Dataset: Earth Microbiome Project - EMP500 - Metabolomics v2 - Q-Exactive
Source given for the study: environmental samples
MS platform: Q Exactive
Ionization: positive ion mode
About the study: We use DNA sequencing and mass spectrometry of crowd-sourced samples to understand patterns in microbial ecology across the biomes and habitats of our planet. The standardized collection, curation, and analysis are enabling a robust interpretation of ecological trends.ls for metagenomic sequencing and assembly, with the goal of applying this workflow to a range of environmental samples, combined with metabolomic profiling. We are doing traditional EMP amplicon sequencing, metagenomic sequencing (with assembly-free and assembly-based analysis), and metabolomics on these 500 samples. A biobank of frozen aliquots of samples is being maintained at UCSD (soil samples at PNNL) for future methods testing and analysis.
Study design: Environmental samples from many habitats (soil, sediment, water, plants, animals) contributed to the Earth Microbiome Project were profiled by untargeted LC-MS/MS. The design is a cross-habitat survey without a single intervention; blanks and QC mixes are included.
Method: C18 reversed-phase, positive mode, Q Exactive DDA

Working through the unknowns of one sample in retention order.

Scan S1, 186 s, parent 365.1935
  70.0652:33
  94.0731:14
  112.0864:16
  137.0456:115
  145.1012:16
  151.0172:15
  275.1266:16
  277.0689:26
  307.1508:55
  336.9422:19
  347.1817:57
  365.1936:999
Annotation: Candidate ion formulas, none certain: C16H25N6O4+ (72% of fragment height). Fragments with one fitting formula: 145.1012 C11H13+, 137.0456 C5H5N4O+, 112.0864 C5H10N3+, 70.0652 C4H8N+.

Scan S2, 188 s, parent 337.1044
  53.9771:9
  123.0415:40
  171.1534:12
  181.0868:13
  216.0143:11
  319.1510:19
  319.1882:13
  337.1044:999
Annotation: Tentative composition C18H18NaO5+. A better scan would help confirm this.

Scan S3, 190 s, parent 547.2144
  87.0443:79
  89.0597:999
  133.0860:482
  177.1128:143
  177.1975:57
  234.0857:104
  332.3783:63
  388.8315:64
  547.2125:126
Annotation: Fragments with one fitting formula: 133.0860 C6H13O3+, 89.0597 C4H9O2+, 87.0443 C4H7O2+.

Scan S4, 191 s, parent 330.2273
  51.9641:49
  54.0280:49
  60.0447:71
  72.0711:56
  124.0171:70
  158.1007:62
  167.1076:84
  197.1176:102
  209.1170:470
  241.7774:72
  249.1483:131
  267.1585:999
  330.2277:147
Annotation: Ion formula C17H32NO5+; adduct and structure open. Likely class: Fatty Acyls. A better scan would help confirm this.
Fragment ions: 60.0447 C2H6NO+; 197.1176 C11H17O3+ (C6H15NO2 lost); 249.1483 C15H21O3+ (C2H11NO2 lost); 267.1585 C15H23O4+ (C2H9NO lost); 330.2277 C17H32NO5+ (precursor)

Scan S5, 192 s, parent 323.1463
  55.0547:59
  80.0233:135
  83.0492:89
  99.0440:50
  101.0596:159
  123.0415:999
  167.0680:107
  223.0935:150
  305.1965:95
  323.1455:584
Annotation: Likely formula C15H24O6 ([M+Na]+, ion C15H24NaO6+).
Fragment ions: 55.0547 C4H7+; 83.0492 C5H7O+; 99.0440 C5H7O2+; 101.0596 C5H9O2+; 123.0415 C5H8NaO2+; 167.0680 C7H12NaO3+ (C8H12O3 lost); 223.0935 C10H16NaO4+ (C5H8O2 lost); 323.1455 C15H24NaO6+ (precursor)

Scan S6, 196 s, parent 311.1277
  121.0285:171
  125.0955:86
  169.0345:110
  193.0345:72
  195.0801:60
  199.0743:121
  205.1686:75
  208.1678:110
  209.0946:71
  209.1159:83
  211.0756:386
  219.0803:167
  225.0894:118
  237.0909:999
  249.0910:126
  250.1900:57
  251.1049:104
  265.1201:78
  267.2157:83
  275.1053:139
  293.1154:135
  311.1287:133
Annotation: Likely formula C19H18O4 ([M+H]+, ion C19H19O4+).
Chance of each structure for C19H18O4 [M+H]+: O=C1CCc2ccc(O)c(c2)-c2cc(ccc2O)CCC2OC12: 9%; O=C1C=CC(O)Cc2ccc(O)c(c2)-c2cc(ccc2O)CC1: 7%; O=C1C=CCCc2ccc(O)c(c2)-c2cc(ccc2O)CC1O: 5%; O=C1Cc2ccc(O)c(c2)-c2cc(ccc2O)CCCC2OC12: 5%; none of these: 74%
Fragment ions: 121.0285 C7H5O2+ (C12H14O2 lost); 125.0955 C8H13O+ (C11H6O3 lost); 195.0801 C14H11O+ (C5H8O3 lost); 199.0743 C13H11O2+ (C6H8O2 lost); 211.0756 C14H11O2+ (C5H8O2 lost); 219.0803 C16H11O+ (C3H8O3 lost); 237.0909 C16H13O2+ (C3H6O2 lost); 249.0910 C17H13O2+ (C2H6O2 lost); 311.1287 C19H19O4+ (precursor)

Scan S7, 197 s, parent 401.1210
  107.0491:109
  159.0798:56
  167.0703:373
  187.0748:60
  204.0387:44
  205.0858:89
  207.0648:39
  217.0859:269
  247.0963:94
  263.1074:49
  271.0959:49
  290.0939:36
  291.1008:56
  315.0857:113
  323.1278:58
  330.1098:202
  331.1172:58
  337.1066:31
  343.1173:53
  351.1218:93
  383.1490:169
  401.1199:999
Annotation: Reads as metal adduct ion.

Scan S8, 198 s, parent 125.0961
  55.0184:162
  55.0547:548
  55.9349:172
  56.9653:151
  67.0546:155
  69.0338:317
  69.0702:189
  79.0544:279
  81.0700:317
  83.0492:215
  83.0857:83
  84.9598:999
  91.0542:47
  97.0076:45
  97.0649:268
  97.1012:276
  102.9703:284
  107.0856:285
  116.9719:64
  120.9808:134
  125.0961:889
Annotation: Likely formula C8H12O ([M+H]+, ion C8H13O+).
Fragment ions: 55.0184 C3H3O+ (C5H10 lost); 55.0547 C4H7+ (C4H6O lost); 67.0546 C5H7+ (C3H6O lost); 69.0338 C4H5O+ (C4H8 lost); 69.0702 C5H9+ (C3H4O lost); 79.0544 C6H7+ (C2H6O lost); 81.0700 C6H9+ (C2H4O lost); 83.0492 C5H7O+ (C3H6 lost); 83.0857 C6H11+ (C2H2O lost); 91.0542 C7H7+ (CH6O lost); 97.0649 C6H9O+ (C2H4 lost); 97.1012 C7H13+ (CO lost); 107.0856 C8H11+ (H2O lost); 125.0961 C8H13O+ (precursor)

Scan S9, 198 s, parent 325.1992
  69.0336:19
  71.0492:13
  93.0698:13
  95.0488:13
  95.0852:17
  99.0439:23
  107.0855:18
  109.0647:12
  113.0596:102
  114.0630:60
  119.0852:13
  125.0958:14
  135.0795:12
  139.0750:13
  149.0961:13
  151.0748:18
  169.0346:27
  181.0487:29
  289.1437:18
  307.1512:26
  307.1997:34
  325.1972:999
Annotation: Fragments with one fitting formula: 149.0961 C10H13O+, 125.0958 C8H13O+, 119.0852 C9H11+, 113.0596 C6H9O2+, 109.0647 C7H9O+, 107.0855 C8H11+, 99.0439 C5H7O2+, 95.0852 C7H11+, 95.0488 C6H7O+, 93.0698 C7H9+, 71.0492 C4H7O+, 69.0336 C4H5O+.

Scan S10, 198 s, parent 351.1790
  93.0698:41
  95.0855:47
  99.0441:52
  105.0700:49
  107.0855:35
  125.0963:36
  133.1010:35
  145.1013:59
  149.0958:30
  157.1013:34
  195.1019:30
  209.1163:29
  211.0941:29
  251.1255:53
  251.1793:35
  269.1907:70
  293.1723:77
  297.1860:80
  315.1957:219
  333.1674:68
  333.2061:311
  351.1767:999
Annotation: Precursor loses H2O to 333.1674. Fragments with one fitting formula: 157.1013 C12H13+, 149.0958 C10H13O+, 145.1013 C11H13+, 133.1010 C10H13+, 125.0963 C8H13O+, 107.0855 C8H11+, 105.0700 C8H9+, 99.0441 C5H7O2+, 95.0855 C7H11+, 93.0698 C7H9+.

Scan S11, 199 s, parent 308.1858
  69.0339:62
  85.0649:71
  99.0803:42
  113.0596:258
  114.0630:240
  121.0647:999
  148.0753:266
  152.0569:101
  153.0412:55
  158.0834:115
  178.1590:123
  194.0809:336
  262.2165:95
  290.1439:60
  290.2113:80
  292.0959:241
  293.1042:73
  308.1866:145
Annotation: Tentative composition C17H26NO4+.
Fragment ions: 69.0339 C4H5O+; 85.0649 C5H9O+; 99.0803 C6H11O+; 113.0596 C6H9O2+ (C11H17NO2 lost); 121.0647 C8H9O+ (C9H17NO3 lost); 148.0753 C9H10NO+ (C8H16O3 lost); 178.1590 C12H20N+ (C5H6O4 lost); 194.0809 C10H12NO3+ (C7H14O lost); 308.1866 C17H26NO4+ (precursor)

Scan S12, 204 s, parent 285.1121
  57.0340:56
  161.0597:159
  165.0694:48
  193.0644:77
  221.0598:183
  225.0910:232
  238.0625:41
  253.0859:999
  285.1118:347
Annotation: [M+H-H2O]+ of C17H18O5; a weak lead is guaiacyl chalcone, COc1cc(C=CC(O)c2ccc(O)c(OC)c2)ccc1O or something close to it.
Chance of each structure: guaiacyl chalcone, COc1cc(C=CC(O)c2ccc(O)c(OC)c2)ccc1O as [M+H-H2O]+: 32%; COc1cc(C=C=Cc2ccc(O)c(OC)c2)ccc1O as [M+H]+: 4%; none of these: 64%
Fragment ions: 57.0340 C3H5O+; 161.0597 C10H9O2+ (C7H8O2 lost); 165.0694 C13H9+ (C4H8O4 lost); 193.0644 C14H9O+ (C3H8O3 lost); 221.0598 C15H9O2+ (C2H8O2 lost); 225.0910 C15H13O2+ (C2H4O2 lost); 253.0859 C16H13O3+ (CH4O lost); 285.1118 C17H17O4+ (precursor)

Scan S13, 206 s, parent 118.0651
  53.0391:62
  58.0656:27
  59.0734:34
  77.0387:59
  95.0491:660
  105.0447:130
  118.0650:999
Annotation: Tentative composition C8H8N+.

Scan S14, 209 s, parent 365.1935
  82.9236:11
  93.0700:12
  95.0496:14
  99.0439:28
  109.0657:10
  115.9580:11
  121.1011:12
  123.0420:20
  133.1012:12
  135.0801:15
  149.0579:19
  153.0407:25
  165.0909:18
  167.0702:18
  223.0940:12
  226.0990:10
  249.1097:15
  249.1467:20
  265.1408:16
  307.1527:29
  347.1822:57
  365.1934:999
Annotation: Tentative composition C18H30NaO6+.
Fragment ions: 93.0700 C7H9+; 95.0496 C6H7O+; 99.0439 C5H7O2+; 121.1011 C9H13+; 123.0420 C5H8NaO2+; 133.1012 C10H13+; 135.0801 C9H11O+; 149.0579 C7H10NaO2+; 165.0909 C10H13O2+; 167.0702 C9H11O3+ (C9H19NaO3 lost); 223.0940 C10H16NaO4+ (C8H14O2 lost); 249.1097 C12H18NaO4+ (C6H12O2 lost); 249.1467 C13H22NaO3+ (C5H8O3 lost); 265.1408 C13H22NaO4+ (C5H8O2 lost); 347.1822 C18H28NaO5+ (H2O lost); 365.1934 C18H30NaO6+ (precursor)

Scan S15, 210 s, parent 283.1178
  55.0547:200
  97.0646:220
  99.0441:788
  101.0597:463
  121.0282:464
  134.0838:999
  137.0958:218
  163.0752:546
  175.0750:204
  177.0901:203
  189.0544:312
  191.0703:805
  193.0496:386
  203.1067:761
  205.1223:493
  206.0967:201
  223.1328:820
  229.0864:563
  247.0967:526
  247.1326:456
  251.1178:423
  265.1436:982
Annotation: Ion formula C14H19O6+; adduct and structure open. This ion alone may not settle the call.
Fragment ions: 55.0547 C4H7+; 97.0646 C6H9O+ (C8H10O5 lost); 99.0441 C5H7O2+ (C9H12O4 lost); 101.0597 C5H9O2+ (C9H10O4 lost); 121.0282 C7H5O2+ (C7H14O4 lost); 137.0958 C9H13O+ (C5H6O5 lost); 163.0752 C10H11O2+ (C4H8O4 lost); 175.0750 C11H11O2+ (C3H8O4 lost); 177.0901 C11H13O2+ (C3H6O4 lost); 189.0544 C11H9O3+ (C3H10O3 lost); 191.0703 C11H11O3+ (C3H8O3 lost); 193.0496 C10H9O4+ (C4H10O2 lost); 203.1067 C13H15O2+ (CH4O4 lost); 205.1223 C13H17O2+ (CH2O4 lost); 229.0864 C14H13O3+ (3 H2O lost); 247.0967 C14H15O4+ (2 H2O lost)

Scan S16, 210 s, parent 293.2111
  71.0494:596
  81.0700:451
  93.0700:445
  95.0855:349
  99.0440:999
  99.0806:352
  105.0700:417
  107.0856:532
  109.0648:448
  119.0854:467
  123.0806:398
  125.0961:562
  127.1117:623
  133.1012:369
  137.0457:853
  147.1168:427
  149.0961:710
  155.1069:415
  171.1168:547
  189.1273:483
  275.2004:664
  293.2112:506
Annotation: Likely formula C18H28O3 ([M+H]+, ion C18H29O3+).
Fragment ions: 71.0494 C4H7O+; 81.0700 C6H9+; 93.0700 C7H9+; 95.0855 C7H11+ (C11H18O3 lost); 99.0440 C5H7O2+ (C13H22O lost); 99.0806 C6H11O+ (C12H18O2 lost); 105.0700 C8H9+ (C10H20O3 lost); 107.0856 C8H11+ (C10H18O3 lost); 109.0648 C7H9O+ (C11H20O2 lost); 119.0854 C9H11+ (C9H18O3 lost); 123.0806 C8H11O+ (C10H18O2 lost); 125.0961 C8H13O+ (C10H16O2 lost); 127.1117 C8H15O+ (C10H14O2 lost); 133.1012 C10H13+ (C8H16O3 lost); 147.1168 C11H15+ (C7H14O3 lost); 149.0961 C10H13O+ (C8H16O2 lost); 155.1069 C9H15O2+ (C9H14O lost); 189.1273 C13H17O+ (C5H12O2 lost); 275.2004 C18H27O2+ (H2O lost); 293.2112 C18H29O3+ (precursor)

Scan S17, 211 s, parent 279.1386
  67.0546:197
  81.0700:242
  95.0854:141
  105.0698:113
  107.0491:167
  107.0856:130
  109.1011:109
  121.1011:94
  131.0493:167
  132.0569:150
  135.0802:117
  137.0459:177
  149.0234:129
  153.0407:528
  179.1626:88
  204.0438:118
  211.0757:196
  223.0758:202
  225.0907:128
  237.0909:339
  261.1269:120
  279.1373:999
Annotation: Likely formula C19H18O2 ([M+H]+, ion C19H19O2+).
Chance of each structure for C19H18O2 [M+H]+: Oc1ccc2cc1-c1cc(ccc1O)CCC=CC=CC2: 14%; Oc1ccc2cc1Oc1ccc(cc1)CCC=CC=CC2: 7%; none of these: 79%
Fragment ions: 67.0546 C5H7+; 81.0700 C6H9+ (C13H10O2 lost); 95.0854 C7H11+ (C12H8O2 lost); 105.0698 C8H9+ (C11H10O2 lost); 107.0491 C7H7O+ (C12H12O lost); 107.0856 C8H11+ (C11H8O2 lost); 109.1011 C8H13+ (C11H6O2 lost); 121.1011 C9H13+ (C10H6O2 lost); 131.0493 C9H7O+ (C10H12O lost); 132.0569 C9H8O+•; 135.0802 C9H11O+ (C10H8O lost); 211.0757 C14H11O2+ (C5H8 lost); 223.0758 C15H11O2+ (C4H8 lost); 225.0907 C15H13O2+ (C4H6 lost); 237.0909 C16H13O2+ (C3H6 lost); 261.1269 C19H17O+ (H2O lost); 279.1373 C19H19O2+ (precursor)

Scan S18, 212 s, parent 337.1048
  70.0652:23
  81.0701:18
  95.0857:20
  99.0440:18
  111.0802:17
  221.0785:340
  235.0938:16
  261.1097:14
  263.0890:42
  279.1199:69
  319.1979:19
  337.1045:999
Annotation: Tentative composition C18H18NaO5+. A better scan would help confirm this.
Fragment ions: 81.0701 C6H9+; 95.0857 C7H11+; 99.0440 C5H7O2+; 111.0802 C7H11O+; 221.0785 C10H14NaO4+ (C8H4O lost); 337.1045 C18H18NaO5+ (precursor)

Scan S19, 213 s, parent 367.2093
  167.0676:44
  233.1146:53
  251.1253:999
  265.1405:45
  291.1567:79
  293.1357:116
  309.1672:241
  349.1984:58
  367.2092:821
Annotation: Likely formula C18H32O6 ([M+Na]+, ion C18H32NaO6+).
Fragment ions: 167.0676 C7H12NaO3+; 233.1146 C12H18NaO3+ (C6H14O3 lost); 251.1253 C12H20NaO4+ (C6H12O2 lost); 265.1405 C13H22NaO4+ (C5H10O2 lost); 291.1567 C15H24NaO4+ (C3H8O2 lost); 293.1357 C14H22NaO5+ (C4H10O lost); 309.1672 C15H26NaO5+ (C3H6O lost); 349.1984 C18H30NaO5+ (H2O lost); 367.2092 C18H32NaO6+ (precursor)

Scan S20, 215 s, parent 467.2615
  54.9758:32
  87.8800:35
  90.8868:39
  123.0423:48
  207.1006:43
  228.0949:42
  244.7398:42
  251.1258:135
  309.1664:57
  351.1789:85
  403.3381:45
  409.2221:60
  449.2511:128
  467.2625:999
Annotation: Likely formula C23H40O8 ([M+Na]+, ion C23H40NaO8+).
Fragment ions: 123.0423 C5H8NaO2+; 207.1006 C12H15O3+; 251.1258 C12H20NaO4+; 309.1664 C15H26NaO5+ (C8H14O3 lost); 449.2511 C23H38NaO7+ (H2O lost); 467.2625 C23H40NaO8+ (precursor)

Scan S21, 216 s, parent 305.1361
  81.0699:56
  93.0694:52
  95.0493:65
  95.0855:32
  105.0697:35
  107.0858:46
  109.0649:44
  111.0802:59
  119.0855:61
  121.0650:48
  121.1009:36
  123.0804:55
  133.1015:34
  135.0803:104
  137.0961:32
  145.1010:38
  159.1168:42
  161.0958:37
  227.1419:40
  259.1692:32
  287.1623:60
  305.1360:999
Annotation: Fragments with one fitting formula: 159.1168 C12H15+, 145.1010 C11H13+, 137.0961 C9H13O+, 135.0803 C9H11O+, 133.1015 C10H13+, 123.0804 C8H11O+, 121.1009 C9H13+, 121.0650 C8H9O+, 119.0855 C9H11+, 111.0802 C7H11O+, 109.0649 C7H9O+, 107.0858 C8H11+, 105.0697 C8H9+, 95.0855 C7H11+, 95.0493 C6H7O+, 93.0694 C7H9+, 81.0699 C6H9+.

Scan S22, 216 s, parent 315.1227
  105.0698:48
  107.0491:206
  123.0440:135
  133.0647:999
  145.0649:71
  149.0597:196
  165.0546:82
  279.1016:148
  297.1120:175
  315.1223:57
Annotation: [M+H]+ of C18H18O5; a weak lead is 6-Hydroxyenterolactone, O=C1OCC(Cc2cccc(O)c2)C1Cc1cc(O)ccc1O or something close to it. Likely class: Furanoid lignans.
Chance of each structure for C18H18O5 [M+H]+: 5-Hydroxyenterolactone, O=C1OCC(Cc2cccc(O)c2)C1Cc1cc(O)cc(O)c1: 26%; 4'-Hydroxyenterolactone, O=C1OCC(Cc2ccc(O)c(O)c2)C1Cc1cccc(O)c1: 10%; 4-Hydroxyenterolactone, O=C1OCC(Cc2cccc(O)c2)C1Cc1ccc(O)c(O)c1: 8%; 6'-Hydroxyenterolactone, O=C1OCC(Cc2cc(O)ccc2O)C1Cc1cccc(O)c1: 4%; 6-Hydroxyenterolactone, O=C1OCC(Cc2cccc(O)c2)C1Cc1cc(O)ccc1O: 4%; none of these: 48%
Fragment ions: 105.0698 C8H9+; 107.0491 C7H7O+; 123.0440 C7H7O2+ (C11H12O3 lost); 133.0647 C9H9O+ (C9H10O4 lost); 145.0649 C10H9O+ (C8H10O4 lost); 149.0597 C9H9O2+ (C9H10O3 lost); 165.0546 C9H9O3+ (C9H10O2 lost); 279.1016 C18H15O3+ (2 H2O lost); 297.1120 C18H17O4+ (H2O lost); 315.1223 C18H19O5+ (precursor)
